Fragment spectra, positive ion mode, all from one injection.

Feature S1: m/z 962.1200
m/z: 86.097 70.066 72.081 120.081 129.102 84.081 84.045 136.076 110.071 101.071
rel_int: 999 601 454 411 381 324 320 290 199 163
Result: By mass alone: 136.076 C8H10NO+, 120.081 C8H10N+, 110.071 C5H8N3+, 86.097 C5H12N+, 84.081 C5H10N+, 84.045 C4H6NO+, 72.081 C4H10N+, 70.066 C4H8N+. Commonly read as 136.076 (tyrosine immonium), 120.081 (phenylalanine immonium), 110.071 (histidine immonium), though other structures fit. Eluted at 6.4 min.

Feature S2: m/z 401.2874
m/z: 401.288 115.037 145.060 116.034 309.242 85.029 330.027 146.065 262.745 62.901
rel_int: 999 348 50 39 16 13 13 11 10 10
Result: Formula candidates: C18H37N6O4+ (75% of fragment height). The first would be C18H36N6O4 as [M+H]+. By mass alone: 145.060 C5H9N2O3+, 116.034 C4H6NO3+. Eluted at 7.0 min.

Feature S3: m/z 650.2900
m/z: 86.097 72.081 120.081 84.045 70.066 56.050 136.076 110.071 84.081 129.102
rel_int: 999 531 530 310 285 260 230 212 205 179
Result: Formula candidates: C35H44N3O7S+ (100% of fragment height). By mass alone: 136.076 C8H10NO+, 120.081 C8H10N+, 110.071 C5H8N3+, 86.097 C5H12N+, 84.045 C4H6NO+, 72.081 C4H10N+, 70.066 C4H8N+, 56.050 C3H6N+. Commonly read as 136.076 (tyrosine immonium), 120.081 (phenylalanine immonium), 110.071 (histidine immonium), though other structures fit. Eluted at 6.6 min.

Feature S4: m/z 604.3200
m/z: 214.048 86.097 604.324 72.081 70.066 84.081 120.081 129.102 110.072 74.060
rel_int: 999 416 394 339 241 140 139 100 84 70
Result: By mass alone: 120.081 C8H10N+, 110.072 C5H8N3+, 86.097 C5H12N+, 84.081 C5H10N+, 74.060 C3H8NO+, 72.081 C4H10N+, 70.066 C4H8N+. Commonly read as 86.097 (leucine or isoleucine immonium), 70.066 (proline immonium), though other structures fit. Eluted at 6.6 min.

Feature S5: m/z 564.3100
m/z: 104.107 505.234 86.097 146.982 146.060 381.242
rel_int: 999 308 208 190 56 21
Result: By mass alone: 104.107 C5H14NO+, 86.097 C5H12N+. Commonly read as 104.107 (choline), 86.097 (leucine or isoleucine immonium), though other structures fit. Eluted at 6.7 min.

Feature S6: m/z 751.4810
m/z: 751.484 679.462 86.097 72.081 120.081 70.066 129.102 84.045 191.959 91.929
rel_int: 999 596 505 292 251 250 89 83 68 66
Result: By mass alone: 120.081 C8H10N+, 86.097 C5H12N+, 84.045 C4H6NO+, 72.081 C4H10N+, 70.066 C4H8N+. Commonly read as 120.081 (phenylalanine immonium), 86.097 (leucine or isoleucine immonium), 70.066 (proline immonium), though other structures fit. Eluted at 6.8 min.

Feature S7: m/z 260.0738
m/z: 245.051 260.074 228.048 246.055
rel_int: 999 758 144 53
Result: Ion formula probably C14H14NO2S+. Eluted at 6.3 min.

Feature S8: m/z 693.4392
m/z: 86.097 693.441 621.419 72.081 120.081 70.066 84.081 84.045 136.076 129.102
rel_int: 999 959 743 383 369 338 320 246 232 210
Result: By mass alone: 136.076 C8H10NO+, 120.081 C8H10N+, 86.097 C5H12N+, 84.081 C5H10N+, 84.045 C4H6NO+, 72.081 C4H10N+, 70.066 C4H8N+. Commonly read as 136.076 (tyrosine immonium), 120.081 (phenylalanine immonium), 86.097 (leucine or isoleucine immonium), though other structures fit. Eluted at 6.6 min.

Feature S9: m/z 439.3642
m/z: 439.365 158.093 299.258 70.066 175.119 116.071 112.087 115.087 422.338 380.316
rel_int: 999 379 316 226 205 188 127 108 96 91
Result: Tentatively the lipid FA 18:1 amide of arginine (C24H46N4O3, [M+H]+). Eluted at 6.9 min.

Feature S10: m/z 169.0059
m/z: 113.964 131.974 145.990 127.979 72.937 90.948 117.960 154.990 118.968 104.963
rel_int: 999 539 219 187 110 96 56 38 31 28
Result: Likely inorganic or metal-containing ion. Eluted at 6.9 min.

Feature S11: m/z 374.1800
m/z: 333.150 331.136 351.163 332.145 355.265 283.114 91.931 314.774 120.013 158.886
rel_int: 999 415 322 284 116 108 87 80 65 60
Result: Likely metal adduct ion. Eluted at 7.0 min.

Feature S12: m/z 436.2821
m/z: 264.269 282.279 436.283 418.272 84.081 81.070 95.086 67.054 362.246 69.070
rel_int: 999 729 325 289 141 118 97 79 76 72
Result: Likely the lipid LPE O-16:2 (C21H42NO6P, [M+H]+). Eluted at 7.0 min.

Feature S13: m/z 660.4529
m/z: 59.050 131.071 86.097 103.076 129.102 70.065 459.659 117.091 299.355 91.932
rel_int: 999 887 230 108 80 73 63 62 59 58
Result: Ion formula probably C31H66NO13+. The call may need more than this one scan. Eluted at 6.2 min.

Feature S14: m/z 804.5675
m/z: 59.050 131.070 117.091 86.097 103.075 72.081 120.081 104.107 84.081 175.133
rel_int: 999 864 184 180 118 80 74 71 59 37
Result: Fragments: 131.070 C6H11O3+, 117.091 C6H13O2+, 103.075 C5H11O2+, 59.050 C3H7O+. Ion formula probably C39H82NO15+. Eluted at 7.0 min.
Structure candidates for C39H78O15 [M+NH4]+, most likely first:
CC(O)COC(C)COC(C)COC(C)COC(C)COC(C)COC(C)COC(C)COC(C)COC(C)COC(C)COC(C)COC(C)C(=O)O (in silico), p=11%
CC(O)COC(C)COC(C)COC(C)COC(C)COC(C)COC(C)COC(C)COC(C)COC(C)COC(C)COC(C)COCCC(=O)O, p=6%
not listed, p=83%

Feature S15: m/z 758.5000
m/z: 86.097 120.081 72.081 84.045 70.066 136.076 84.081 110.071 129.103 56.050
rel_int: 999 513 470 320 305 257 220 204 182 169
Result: By mass alone: 136.076 C8H10NO+, 120.081 C8H10N+, 110.071 C5H8N3+, 86.097 C5H12N+, 84.081 C5H10N+, 84.045 C4H6NO+, 72.081 C4H10N+, 70.066 C4H8N+. Commonly read as 136.076 (tyrosine immonium), 120.081 (phenylalanine immonium), 110.071 (histidine immonium), though other structures fit. Eluted at 6.5 min.

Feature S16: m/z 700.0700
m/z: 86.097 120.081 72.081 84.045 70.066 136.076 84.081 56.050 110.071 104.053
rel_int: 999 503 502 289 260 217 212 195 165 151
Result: By mass alone: 136.076 C8H10NO+, 120.081 C8H10N+, 86.097 C5H12N+, 84.081 C5H10N+, 84.045 C4H6NO+, 72.081 C4H10N+, 70.066 C4H8N+, 56.050 C3H6N+. Commonly read as 136.076 (tyrosine immonium), 120.081 (phenylalanine immonium), 86.097 (leucine or isoleucine immonium), though other structures fit. Eluted at 6.5 min.

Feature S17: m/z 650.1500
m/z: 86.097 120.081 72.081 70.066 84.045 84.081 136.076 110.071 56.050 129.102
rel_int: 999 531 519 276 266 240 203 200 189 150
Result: By mass alone: 136.076 C8H10NO+, 120.081 C8H10N+, 110.071 C5H8N3+, 86.097 C5H12N+, 84.081 C5H10N+, 84.045 C4H6NO+, 72.081 C4H10N+, 70.066 C4H8N+. Commonly read as 136.076 (tyrosine immonium), 120.081 (phenylalanine immonium), 110.071 (histidine immonium), though other structures fit. Eluted at 6.6 min.

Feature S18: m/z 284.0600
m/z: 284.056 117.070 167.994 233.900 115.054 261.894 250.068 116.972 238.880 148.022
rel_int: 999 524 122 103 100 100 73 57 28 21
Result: By mass alone: 117.070 C9H9+, 115.054 C9H7+. Eluted at 6.5 min.

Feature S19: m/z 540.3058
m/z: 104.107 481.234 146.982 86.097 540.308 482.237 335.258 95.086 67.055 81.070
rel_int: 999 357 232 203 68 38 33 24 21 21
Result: C26H48NNaO7P+; most likely C26H48NO7P as [M+Na]+. No structure assigned. Likely class: Glycerophospholipids. Eluted at 6.7 min.

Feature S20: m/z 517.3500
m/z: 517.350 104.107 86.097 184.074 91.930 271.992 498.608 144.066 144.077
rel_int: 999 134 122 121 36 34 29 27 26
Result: By mass alone: 144.077 C5H10N3O2+, 144.066 C6H10NO3+, 104.107 C5H14NO+, 86.097 C5H12N+. Commonly read as 104.107 (choline), though other structures fit. Eluted at 6.6 min.

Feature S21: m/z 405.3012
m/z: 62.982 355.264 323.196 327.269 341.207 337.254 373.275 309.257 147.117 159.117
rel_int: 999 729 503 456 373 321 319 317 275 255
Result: Ion formula C25H41O4+; adduct and structure open. Likely class: Steroids and steroid derivatives. Eluted at 6.2 min.

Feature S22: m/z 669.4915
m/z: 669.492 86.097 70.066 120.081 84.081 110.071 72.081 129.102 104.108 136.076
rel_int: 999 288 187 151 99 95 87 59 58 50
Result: Formula candidates: C34H65N6O7+ (76% of fragment height). By mass alone: 136.076 C8H10NO+, 120.081 C8H10N+, 110.071 C5H8N3+, 104.108 C5H14NO+, 86.097 C5H12N+, 84.081 C5H10N+, 72.081 C4H10N+, 70.066 C4H8N+. Commonly read as 136.076 (tyrosine immonium), 120.081 (phenylalanine immonium), 110.071 (histidine immonium), though other structures fit. Eluted at 6.7 min.

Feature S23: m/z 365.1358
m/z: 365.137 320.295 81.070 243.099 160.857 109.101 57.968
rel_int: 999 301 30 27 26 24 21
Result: Ion formula probably C20H22NaO5+. Eluted at 7.0 min.

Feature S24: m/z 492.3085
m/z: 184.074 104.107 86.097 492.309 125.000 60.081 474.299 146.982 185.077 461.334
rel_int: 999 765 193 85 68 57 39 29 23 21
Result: Main product ions: 184.074 C5H15NO4P+, 125.000 C2H6O4P+, 104.107 C5H14NO+, 86.097 C5H12N+. Tentatively the lipid LPC 16:2 (C24H46NO7P, [M+H]+). Eluted at 6.6 min.

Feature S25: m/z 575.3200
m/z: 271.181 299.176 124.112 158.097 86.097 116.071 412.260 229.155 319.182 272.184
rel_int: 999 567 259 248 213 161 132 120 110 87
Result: By mass alone: 158.097 C11H12N+, 124.112 C8H14N+, 116.071 C5H10NO2+, 86.097 C5H12N+. Commonly read as 86.097 (leucine or isoleucine immonium), though other structures fit. Eluted at 6.5 min.

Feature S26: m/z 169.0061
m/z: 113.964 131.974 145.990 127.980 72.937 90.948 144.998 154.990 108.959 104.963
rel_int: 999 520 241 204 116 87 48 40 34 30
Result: Likely inorganic or metal-containing ion. Eluted at 6.2 min.

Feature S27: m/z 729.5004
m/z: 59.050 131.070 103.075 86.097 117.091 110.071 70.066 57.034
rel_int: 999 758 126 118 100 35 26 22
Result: Formula candidates: C37H69N4O10+ (81% of fragment height). By mass alone: 131.070 C6H11O3+, 117.091 C6H13O2+, 103.075 C5H11O2+, 86.097 C5H12N+, 59.050 C3H7O+. Eluted at 6.8 min.

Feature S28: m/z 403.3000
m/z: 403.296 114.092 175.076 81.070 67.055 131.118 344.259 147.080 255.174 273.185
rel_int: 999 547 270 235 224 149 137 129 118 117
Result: By mass alone: 131.118 C6H15N2O+, 114.092 C6H12NO+, 81.070 C6H9+, 67.055 C5H7+. Eluted at 6.3 min.

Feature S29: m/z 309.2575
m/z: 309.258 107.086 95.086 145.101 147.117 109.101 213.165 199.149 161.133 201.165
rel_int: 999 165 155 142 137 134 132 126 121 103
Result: C23H33+; most likely C23H36O2 as [M+H-2H2O]+. No structure assigned. Eluted at 6.2 min.

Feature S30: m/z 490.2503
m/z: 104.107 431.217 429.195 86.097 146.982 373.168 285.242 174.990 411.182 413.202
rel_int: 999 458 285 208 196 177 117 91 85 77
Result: By mass alone: 104.107 C5H14NO+, 86.097 C5H12N+. Commonly read as 104.107 (choline), though other structures fit. Eluted at 6.8 min.

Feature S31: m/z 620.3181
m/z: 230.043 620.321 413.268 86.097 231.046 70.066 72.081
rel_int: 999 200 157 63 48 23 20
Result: Formula candidates: C31H46N3O10+ (100% of fragment height). By mass alone: 86.097 C5H12N+. Eluted at 6.6 min.

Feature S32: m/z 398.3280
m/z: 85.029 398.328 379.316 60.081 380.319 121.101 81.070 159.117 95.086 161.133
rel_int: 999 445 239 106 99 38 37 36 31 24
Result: Ion formula probably C23H44NO4+. Eluted at 6.8 min.

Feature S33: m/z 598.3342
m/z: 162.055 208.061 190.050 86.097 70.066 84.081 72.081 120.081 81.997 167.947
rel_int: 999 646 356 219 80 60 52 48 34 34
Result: Ion formula probably C27H53NO11P+. Another ion of the same compound would help confirm this. Eluted at 6.3 min.

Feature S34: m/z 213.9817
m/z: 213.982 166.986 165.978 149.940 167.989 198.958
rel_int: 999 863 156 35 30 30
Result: [M+H]+ of C8H7NS3; best candidate, uncertain: 2-(methyldisulfanyl)-1,3-benzothiazole, CSSc1nc2ccccc2s1. Eluted at 6.3 min.
Structure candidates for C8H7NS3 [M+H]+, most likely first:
2-(methyldisulfanyl)-1,3-benzothiazole, CSSc1nc2ccccc2s1, p=54%
not listed, p=46%

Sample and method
Organism: Mus musculus
Mass spectrometer: Q Exactive
Material: caecum
Method: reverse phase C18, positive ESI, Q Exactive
Extract: methanol-water (1:1)
Dataset: ABX 3D Mouse Plates 1-16
MassIVE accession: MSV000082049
